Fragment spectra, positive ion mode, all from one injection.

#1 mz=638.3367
[453.123 5 <C21H27O7P2+ (C12H27N lost)>, 509.186 20 <C25H35O7P2+ (C8H19N lost)>, 565.250 18 <C29H43O7P2+ (C4H11N lost)>, 621.313 100 <C33H51O7P2+ (NH3 lost)>, 638.339 22 <C33H54NO7P2+ (precursor)>]
Result: Tentative composition C33H54NO7P2+. Confidence 0.59. Observed at 5.0 min.
Ranked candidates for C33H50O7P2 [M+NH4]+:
- 0.39 CC(C)(C)c1ccc(OP2OCC3(CO2)COP(=O)(Oc2ccc(C(C)(C)C)cc2C(C)(C)C)OC3)c(C(C)(C)C)c1
- 0.61 not listed

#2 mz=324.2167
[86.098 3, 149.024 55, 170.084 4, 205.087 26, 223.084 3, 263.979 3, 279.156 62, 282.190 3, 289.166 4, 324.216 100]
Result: Tentative composition C18H30NO4+. This scan alone may not settle the call. Observed at 5.0 min.

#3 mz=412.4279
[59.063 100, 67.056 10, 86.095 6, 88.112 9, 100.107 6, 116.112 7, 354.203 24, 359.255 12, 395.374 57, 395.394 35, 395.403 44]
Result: Losses from the precursor: NH3 to 395.403. Low-mass fragments fit 88.112 C5H14N+, 86.095 C5H12N+. Observed at 5.0 min.

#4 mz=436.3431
[71.086 5 <C5H11+>, 149.023 58 <C8H5O3+>, 167.033 9 <C8H7O4+>, 261.042 3, 275.159 5, 279.155 12, 293.181 5, 377.127 5, 377.153 3, 391.287 61 <C24H39O4+ (C2H7N lost)>, 395.092 3, 419.322 15, 419.346 5, 419.402 2, 436.344 100 <C26H46NO4+ (precursor)>]
Result: Likely Diisononyl phthalate, CC(C)CCCCCCOC(=O)c1ccccc1C(=O)OCCCCCCC(C)C or a close isomer (C26H42O4, [M+NH4]+). This scan alone may not settle the call. Confidence 0.70. Observed at 5.0 min.
Ranked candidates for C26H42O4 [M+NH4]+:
- 0.70 Diisononyl phthalate, CC(C)CCCCCCOC(=O)c1ccccc1C(=O)OCCCCCCC(C)C
- 0.06 Bis(3,5,5-trimethylhexyl) phthalate, CC(CCOC(=O)c1ccccc1C(=O)OCCC(C)CC(C)(C)C)CC(C)(C)C
- 0.03 Dinonyl phthalate, CCCCCCCCCOC(=O)c1ccccc1C(=O)OCCCCCCCCC
- 0.21 not listed

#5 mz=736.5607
[184.073 16 <C10H11NNaO+>, 678.508 100 <C42H65N5NaO+ (C2H6N2 lost)>, 736.561 21 <C44H71N7NaO+ (precursor)>]
Result: Tentative composition C44H71N7NaO+. This scan alone may not settle the call. Confidence 0.79. Observed at 5.2 min.

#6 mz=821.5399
[219.174 3 <C15H23O+>, 339.290 66 <C21H39O3+>, 385.275 38 <C25H37O3+>, 649.525 3, 723.548 10, 761.497 3, 803.515 3, 804.509 3, 821.531 100 <C46H78O10P+ (precursor)>]
Result: Tentative composition C46H78O10P+. Observed at 5.2 min.

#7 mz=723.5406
[184.072 1, 450.297 2, 476.315 1 <C24H47NO6P+>, 540.475 14, 664.467 24 <C36H68NNaO6P+ (C3H9N lost)>, 723.541 100 <C39H77N2NaO6P+ (precursor)>]
Result: Likely formula C39H77N2O6P ([M+Na]+, ion C39H77N2NaO6P+). Class: Sphingolipids. Confidence 0.84. Observed at 5.3 min.

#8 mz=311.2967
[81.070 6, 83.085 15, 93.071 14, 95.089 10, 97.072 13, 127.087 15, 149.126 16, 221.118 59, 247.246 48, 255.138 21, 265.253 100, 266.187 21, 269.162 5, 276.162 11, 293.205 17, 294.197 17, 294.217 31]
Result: Low-mass fragments fit 83.085 C6H11+, 81.070 C6H9+. Observed at 5.3 min.

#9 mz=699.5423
[494.496 1, 516.472 15, 640.470 30 <C34H68NNaO6P+ (C3H9N lost)>, 699.541 100 <C37H77N2NaO6P+ (precursor)>]
Result: Likely formula C37H77N2O6P ([M+Na]+, ion C37H77N2NaO6P+). Confidence 0.96. Observed at 5.4 min.

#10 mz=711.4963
[59.063 5, 528.475 57, 652.468 100 <C41H64O6+•>]
Result: Tentative composition C42H67N2O7+. Another ion of the same compound would help confirm this. Confidence 0.78. Observed at 5.4 min.

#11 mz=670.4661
[119.086 17 <C9H11+>, 653.440 100 <C40H61O7+ (NH3 lost)>, 670.470 52 <C40H64NO7+ (precursor)>]
Result: Likely formula C40H60O7 ([M+NH4]+, ion C40H64NO7+). Confidence 0.79. Observed at 5.4 min.
Ranked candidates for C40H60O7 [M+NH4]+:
- 0.30 CCCCCCCCCCCCCCCCCC(=O)OCC(O)C1OC(c2ccc(C)cc2)OC2COC(c3ccc(C)cc3)OC21
- 0.03 CCCCCCCCCCCCCCCCCC(=O)OCC(O)C1OC(c2ccc(C)c(C)c2)OC2COC(c3ccccc3)OC21 (in silico)
- 0.03 CCCCCCCCCCCCCCCC(=O)OCC(O)C1OC(c2ccc(CC)cc2)OC2COC(c3ccc(CC)cc3)OC21 (in silico)
- 0.64 not listed

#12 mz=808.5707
[184.073 15 <C5H15NO4P+>, 222.088 2 <C8H17NO4P+>, 262.053 1, 282.112 1, 341.123 1 <C16H21O8+>, 354.132 1, 537.340 3, 550.356 2, 592.401 1 <C30H59NO8P+>, 606.413 2 <C31H61NO8P+>, 621.435 2, 623.500 11, 649.439 3, 649.517 1 <C36H74O7P+ (C6H9NO4 lost)>, 650.439 8 <C33H65NO9P+ (C9H18O2 lost)>, 666.437 2 <C33H65NO10P+ (C9H18O lost)>, 762.582 1, 790.560 1 <C42H81NO10P+ (H2O lost)>, 808.570 100 <C42H83NO11P+ (precursor)>]
Result: Tentative composition C42H83NO11P+. Confidence 0.60. Observed at 5.5 min.
Ranked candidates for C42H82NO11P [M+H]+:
- 0.31 CCCCCCCCCCCCCCCC(=O)OCC(COP(=O)([O-])OCC[N+](C)(C)C)OC(=O)CCCCCCCC1OOC(CCCCCCCC)O1
- 0.03 CCCCCCCCCCCCCCCC(=O)OCC(COP(=O)(O)OCCN(C)CC)OC(=O)CCCCCCCC1OOC(CCCCCCCC)O1
- 0.66 not listed

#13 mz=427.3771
[105.027 5, 121.102 9 <C9H13+>, 139.111 17 <C9H15O+>, 185.116 88 <C10H17O3+>, 203.134 5, 297.245 11, 297.259 4, 315.257 25, 383.176 7, 410.395 10, 427.380 100 <C26H51O4+ (precursor)>]
Result: Likely formula C26H50O4 ([M+H]+, ion C26H51O4+). Class: Fatty Acyls. This scan alone may not settle the call. Confidence 0.86. Observed at 5.5 min.
Ranked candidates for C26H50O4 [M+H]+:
- 0.29 Dioctyl sebacate, CCCCCCCCOC(=O)CCCCCCCCC(=O)OCCCCCCCC
- 0.05 bis (2ethylhexyl) sebacate, CCCCC(CC)COC(=O)CCCCCCCCC(=O)OCC(CC)CCCC
- 0.03 10-O-(2-ethylhexyl) 1-O-octyl decanedioate, CCCCCCCCOC(=O)CCCCCCCCC(=O)OCC(CC)CCCC
- 0.03 bis(6-methylheptyl) decanedioate, CC(C)CCCCCOC(=O)CCCCCCCCC(=O)OCCCCCC(C)C
- 0.60 not listed

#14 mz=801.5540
[203.143 7 <C14H19O+>, 219.174 100 <C15H23O+>, 728.464 9 <C44H62N3O6+ (C4H11N lost)>, 784.527 40 <C48H70N3O6+ (NH3 lost)>, 801.553 64 <C48H73N4O6+ (precursor)>]
Result: Tentatively Irganox 3114, CC(C)(C)c1cc(Cn2c(=O)n(Cc3cc(C(C)(C)C)c(O)c(C(C)(C)C)c3)c(=O)n(Cc3cc(C(C)(C)C)c(O)c(C(C)(C)C)c3)c2=O)cc(C(C)(C)C)c1O (C48H69N3O6, [M+NH4]+). Class: Benzene and substituted derivatives. Confidence 0.66. Observed at 5.6 min.
Ranked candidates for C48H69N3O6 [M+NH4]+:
- 0.66 Irganox 3114, CC(C)(C)c1cc(Cn2c(=O)n(Cc3cc(C(C)(C)C)c(O)c(C(C)(C)C)c3)c(=O)n(Cc3cc(C(C)(C)C)c(O)c(C(C)(C)C)c3)c2=O)cc(C(C)(C)C)c1O
- 0.34 not listed

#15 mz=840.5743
[184.074 9 <C5H15NO4P+>, 339.290 61 <C21H39O3+>, 387.289 38 <C25H39O3+>, 781.562 12 <C44H80NO8P+•>, 782.561 100, 805.537 9 <C46H78O9P+ (H2O + NH3 lost)>, 823.548 27 <C46H80O10P+ (NH3 lost)>]
Result: Composition C46H83NO10P+; not identified further. Class: Glycerophospholipids. Confidence 0.99. Observed at 5.6 min.

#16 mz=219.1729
[79.056 1, 98.975 11, 117.069 1 <C9H9+ (C6H14O lost)>, 119.086 3 <C9H11+ (C6H12O lost)>, 121.101 2 <C9H13+ (C6H10O lost)>, 131.084 2 <C10H11+ (C5H12O lost)>, 133.105 3, 145.092 1, 145.104 1, 146.110 1, 147.087 1, 158.995 2, 159.011 1, 159.032 4, 161.089 1, 161.102 1, 161.137 1, 173.095 1, 175.145 1, 188.120 2, 203.143 24 <C14H19O+ (CH4 lost)>, 219.176 100 <C15H23O+ (precursor)>]
Result: Composition C15H23O+; not identified further. This scan alone may not settle the call. Confidence 0.97. Observed at 5.7 min.
Ranked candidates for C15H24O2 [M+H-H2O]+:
- 0.30 3,5-Di-tert-butyl-4-hydroxybenzyl alcohol, CC(C)(C)c1cc(CO)cc(C(C)(C)C)c1O
- 0.70 not listed

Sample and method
Source: Homo sapiens
Run details: material: HuH-7_Lok liver cell line cells; medium: delipidated serum DMEM; treatment: BSA-oleate; dose: 200 µM oleate for 24 h; genotype: PNPLA3 I148M variant overexpression; strain: HuH-7_Lok
Project: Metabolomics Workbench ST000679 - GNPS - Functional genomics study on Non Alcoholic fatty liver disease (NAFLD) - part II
